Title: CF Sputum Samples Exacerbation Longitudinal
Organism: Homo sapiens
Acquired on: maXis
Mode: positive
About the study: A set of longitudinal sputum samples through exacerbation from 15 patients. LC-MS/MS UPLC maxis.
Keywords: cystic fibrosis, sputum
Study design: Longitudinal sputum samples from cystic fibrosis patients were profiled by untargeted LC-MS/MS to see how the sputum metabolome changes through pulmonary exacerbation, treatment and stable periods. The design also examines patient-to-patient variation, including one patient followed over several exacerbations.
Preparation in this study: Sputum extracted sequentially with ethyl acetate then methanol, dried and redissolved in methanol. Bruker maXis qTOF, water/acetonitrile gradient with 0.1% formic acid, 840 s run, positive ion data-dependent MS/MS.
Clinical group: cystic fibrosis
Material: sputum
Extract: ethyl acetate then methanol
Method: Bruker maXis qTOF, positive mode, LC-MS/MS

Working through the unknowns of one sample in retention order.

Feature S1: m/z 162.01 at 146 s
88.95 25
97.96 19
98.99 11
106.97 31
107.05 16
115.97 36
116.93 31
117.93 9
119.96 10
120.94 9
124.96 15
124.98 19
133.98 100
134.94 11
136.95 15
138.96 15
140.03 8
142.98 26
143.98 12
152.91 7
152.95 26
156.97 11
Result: Likely inorganic or metal-containing ion.

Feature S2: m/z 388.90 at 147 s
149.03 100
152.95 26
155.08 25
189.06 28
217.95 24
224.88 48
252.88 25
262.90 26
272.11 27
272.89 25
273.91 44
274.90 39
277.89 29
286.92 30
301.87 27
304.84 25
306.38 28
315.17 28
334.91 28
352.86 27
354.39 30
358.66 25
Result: Likely inorganic or metal-containing ion.

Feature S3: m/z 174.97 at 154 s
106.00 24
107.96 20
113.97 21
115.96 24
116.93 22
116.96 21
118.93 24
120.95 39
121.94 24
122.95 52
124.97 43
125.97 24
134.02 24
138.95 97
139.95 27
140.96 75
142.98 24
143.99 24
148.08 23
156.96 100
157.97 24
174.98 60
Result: Likely inorganic or metal-containing ion.

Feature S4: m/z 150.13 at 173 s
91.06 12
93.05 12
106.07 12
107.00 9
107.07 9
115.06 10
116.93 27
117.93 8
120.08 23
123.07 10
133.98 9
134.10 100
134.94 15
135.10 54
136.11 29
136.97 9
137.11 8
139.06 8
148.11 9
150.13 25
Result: Tentative composition C10H16N+. A better scan would help confirm this.

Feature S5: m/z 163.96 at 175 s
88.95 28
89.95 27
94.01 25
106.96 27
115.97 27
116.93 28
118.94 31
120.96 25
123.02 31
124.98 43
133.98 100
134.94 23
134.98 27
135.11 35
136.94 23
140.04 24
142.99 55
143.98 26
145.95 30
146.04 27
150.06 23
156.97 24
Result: Likely inorganic or metal-containing ion.

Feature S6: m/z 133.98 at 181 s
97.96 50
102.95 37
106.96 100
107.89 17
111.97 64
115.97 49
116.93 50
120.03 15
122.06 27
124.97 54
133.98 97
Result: Likely inorganic or metal-containing ion.

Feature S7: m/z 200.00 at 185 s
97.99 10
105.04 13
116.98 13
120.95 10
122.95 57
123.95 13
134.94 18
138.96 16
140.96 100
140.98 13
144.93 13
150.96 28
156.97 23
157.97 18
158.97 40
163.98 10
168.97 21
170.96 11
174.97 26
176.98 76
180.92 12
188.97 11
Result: Likely inorganic or metal-containing ion.

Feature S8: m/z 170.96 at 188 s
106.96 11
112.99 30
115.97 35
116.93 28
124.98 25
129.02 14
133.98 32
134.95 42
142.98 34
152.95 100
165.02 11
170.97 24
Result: Likely inorganic or metal-containing ion.

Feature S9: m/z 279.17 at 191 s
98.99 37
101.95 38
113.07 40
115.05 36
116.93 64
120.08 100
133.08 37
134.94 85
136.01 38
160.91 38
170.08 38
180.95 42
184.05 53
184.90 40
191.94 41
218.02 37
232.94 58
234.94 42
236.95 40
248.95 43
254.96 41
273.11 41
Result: Tentative composition C15H23N2O3+. A better scan would help confirm this.

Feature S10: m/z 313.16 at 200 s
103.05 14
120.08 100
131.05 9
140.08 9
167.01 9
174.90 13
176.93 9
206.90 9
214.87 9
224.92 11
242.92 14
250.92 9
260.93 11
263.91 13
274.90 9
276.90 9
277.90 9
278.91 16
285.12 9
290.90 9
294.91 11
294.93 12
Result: Ion formula C18H21N2O3+; adduct and structure open. A better scan would help confirm this.

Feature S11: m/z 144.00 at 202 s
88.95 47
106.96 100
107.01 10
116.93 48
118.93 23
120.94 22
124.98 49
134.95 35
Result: Likely inorganic or metal-containing ion.

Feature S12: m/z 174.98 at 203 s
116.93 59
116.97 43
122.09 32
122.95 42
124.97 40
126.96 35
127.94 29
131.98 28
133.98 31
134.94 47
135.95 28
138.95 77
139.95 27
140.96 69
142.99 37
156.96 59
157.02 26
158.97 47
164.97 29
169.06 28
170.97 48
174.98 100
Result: Likely inorganic or metal-containing ion.

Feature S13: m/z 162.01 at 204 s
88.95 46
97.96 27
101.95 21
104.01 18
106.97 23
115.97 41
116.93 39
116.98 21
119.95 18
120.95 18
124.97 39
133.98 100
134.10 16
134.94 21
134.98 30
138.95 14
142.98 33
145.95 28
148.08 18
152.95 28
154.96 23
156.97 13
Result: Likely inorganic or metal-containing ion.

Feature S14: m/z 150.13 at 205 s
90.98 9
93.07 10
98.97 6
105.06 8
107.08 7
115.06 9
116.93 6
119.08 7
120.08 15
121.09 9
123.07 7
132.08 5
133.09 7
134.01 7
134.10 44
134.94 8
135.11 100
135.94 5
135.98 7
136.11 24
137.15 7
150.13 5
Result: Ion formula C10H16N+; adduct and structure open. A better scan would help confirm this.

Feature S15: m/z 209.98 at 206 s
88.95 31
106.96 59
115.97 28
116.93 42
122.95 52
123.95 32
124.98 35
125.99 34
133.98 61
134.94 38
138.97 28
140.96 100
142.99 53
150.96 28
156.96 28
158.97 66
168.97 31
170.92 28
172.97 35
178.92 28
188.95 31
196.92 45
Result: Likely inorganic or metal-containing ion.

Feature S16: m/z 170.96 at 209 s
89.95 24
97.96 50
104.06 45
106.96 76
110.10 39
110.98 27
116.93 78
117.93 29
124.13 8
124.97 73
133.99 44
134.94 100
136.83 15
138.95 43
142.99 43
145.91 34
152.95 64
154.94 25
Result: Likely inorganic or metal-containing ion.

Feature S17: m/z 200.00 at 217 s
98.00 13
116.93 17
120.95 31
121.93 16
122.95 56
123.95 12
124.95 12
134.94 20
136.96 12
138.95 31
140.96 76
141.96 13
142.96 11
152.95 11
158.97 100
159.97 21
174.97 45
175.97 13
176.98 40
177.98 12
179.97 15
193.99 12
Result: Likely inorganic or metal-containing ion.

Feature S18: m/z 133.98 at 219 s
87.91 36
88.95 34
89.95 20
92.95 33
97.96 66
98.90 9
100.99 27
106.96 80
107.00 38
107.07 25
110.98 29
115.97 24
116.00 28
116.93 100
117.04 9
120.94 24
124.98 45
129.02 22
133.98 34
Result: Likely inorganic or metal-containing ion.

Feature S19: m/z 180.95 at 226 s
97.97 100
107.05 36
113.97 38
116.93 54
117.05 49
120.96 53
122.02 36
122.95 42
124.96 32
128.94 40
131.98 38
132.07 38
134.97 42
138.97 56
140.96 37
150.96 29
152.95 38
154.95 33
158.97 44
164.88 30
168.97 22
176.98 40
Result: Likely inorganic or metal-containing ion.

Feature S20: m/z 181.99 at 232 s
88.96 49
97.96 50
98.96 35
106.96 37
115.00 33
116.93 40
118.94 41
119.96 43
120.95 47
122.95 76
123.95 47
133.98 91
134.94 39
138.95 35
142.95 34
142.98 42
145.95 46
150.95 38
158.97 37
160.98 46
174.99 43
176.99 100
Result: Likely inorganic or metal-containing ion.

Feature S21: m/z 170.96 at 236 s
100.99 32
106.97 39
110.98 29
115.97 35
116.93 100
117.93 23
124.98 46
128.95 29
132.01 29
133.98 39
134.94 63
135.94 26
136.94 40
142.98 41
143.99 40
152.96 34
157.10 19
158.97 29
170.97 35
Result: Likely inorganic or metal-containing ion.

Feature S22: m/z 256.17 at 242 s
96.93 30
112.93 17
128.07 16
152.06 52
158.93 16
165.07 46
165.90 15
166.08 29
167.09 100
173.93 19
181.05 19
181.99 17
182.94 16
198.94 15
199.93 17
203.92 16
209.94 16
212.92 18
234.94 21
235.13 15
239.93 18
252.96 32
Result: Tentative composition C17H22NO+. A better scan would help confirm this.
